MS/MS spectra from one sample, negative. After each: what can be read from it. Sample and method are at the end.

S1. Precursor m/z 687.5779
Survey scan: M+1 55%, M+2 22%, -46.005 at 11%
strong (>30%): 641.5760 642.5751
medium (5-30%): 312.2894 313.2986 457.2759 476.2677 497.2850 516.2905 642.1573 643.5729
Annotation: Reads as inorganic or metal-containing ion. RT = 9.8 min

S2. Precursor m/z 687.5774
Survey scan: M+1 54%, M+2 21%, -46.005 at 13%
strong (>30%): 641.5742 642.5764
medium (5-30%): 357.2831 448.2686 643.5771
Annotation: Ion formula probably C40H79O8-. A better scan would help confirm this. RT = 9.5 min.
Peak formulas, by exact mass: 641.5742 = C39H77O6- (CH2O2 lost)

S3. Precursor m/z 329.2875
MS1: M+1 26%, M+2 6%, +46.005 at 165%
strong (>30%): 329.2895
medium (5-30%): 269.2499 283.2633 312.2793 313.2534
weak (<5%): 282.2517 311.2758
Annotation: Ion formula probably C20H41OS-. A better scan would help confirm this. RT = 9.8 min

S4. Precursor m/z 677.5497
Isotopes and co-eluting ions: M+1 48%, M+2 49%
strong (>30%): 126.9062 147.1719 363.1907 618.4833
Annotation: Reads as inorganic or metal-containing ion. A better scan would help confirm this. RT = 9.9 min

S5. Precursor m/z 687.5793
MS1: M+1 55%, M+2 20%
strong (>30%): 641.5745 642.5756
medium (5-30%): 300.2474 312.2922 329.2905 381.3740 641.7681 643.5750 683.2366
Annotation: Reads as inorganic or metal-containing ion. RT = 9.6 min

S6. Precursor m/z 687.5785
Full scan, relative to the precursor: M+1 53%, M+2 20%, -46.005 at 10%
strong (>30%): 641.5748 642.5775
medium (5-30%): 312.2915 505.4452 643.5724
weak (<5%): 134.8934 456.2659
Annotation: Reads as inorganic or metal-containing ion. RT = 9.9 min

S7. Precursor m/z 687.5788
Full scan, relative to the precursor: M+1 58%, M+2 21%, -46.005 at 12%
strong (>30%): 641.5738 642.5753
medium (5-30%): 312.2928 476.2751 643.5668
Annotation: Reads as inorganic or metal-containing ion. RT = 9.6 min

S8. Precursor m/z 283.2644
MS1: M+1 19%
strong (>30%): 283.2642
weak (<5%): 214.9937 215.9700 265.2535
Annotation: C18H35O2-; most likely C18H36O2 as [M-H]-. No structure assigned. RT = 9.9 min

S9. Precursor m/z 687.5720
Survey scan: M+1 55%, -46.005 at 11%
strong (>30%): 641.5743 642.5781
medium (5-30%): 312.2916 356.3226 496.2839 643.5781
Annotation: Reads as inorganic or metal-containing ion. RT = 9.9 min

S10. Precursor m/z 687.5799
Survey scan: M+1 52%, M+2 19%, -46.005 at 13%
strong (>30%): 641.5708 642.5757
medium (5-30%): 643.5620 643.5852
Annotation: Reads as inorganic or metal-containing ion. RT = 9.5 min

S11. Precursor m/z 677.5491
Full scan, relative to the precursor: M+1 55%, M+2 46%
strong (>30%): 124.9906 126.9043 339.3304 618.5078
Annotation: Reads as inorganic or metal-containing ion. A better scan would help confirm this. RT = 9.7 min

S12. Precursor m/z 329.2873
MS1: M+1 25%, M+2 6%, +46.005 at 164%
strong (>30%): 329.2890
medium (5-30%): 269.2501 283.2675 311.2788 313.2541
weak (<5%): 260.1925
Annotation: Ion formula probably C20H41OS-. A better scan would help confirm this. RT = 9.8 min

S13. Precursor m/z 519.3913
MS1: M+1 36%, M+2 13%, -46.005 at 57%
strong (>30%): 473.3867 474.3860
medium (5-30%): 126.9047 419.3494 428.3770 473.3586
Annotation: Ion formula C28H55O8-; adduct and structure open. A better scan would help confirm this. RT = 9.8 min.
Peak formulas, by exact mass: 473.3867 = C27H53O6- (CH2O2 lost)

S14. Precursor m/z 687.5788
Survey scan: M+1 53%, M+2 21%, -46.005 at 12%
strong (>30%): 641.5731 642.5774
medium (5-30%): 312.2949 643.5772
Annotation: Reads as inorganic or metal-containing ion. RT = 9.5 min

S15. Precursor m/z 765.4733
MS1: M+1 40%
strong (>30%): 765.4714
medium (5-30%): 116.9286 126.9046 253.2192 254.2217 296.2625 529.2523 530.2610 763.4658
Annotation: Ion formula probably C42H70O10P-. A better scan would help confirm this. RT = 9.5 min

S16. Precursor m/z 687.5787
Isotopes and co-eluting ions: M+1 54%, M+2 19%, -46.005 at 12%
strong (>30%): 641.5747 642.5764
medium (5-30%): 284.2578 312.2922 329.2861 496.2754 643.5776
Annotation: Reads as inorganic or metal-containing ion. RT = 9.8 min

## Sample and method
Organism or sample type: Asparagopsis taxiformis
Acquired on: Bruker timsTOF
Sample metadata: material: gametophyte thalli; time: Spring; sampling year: 2022; site: Shikmona
Dataset: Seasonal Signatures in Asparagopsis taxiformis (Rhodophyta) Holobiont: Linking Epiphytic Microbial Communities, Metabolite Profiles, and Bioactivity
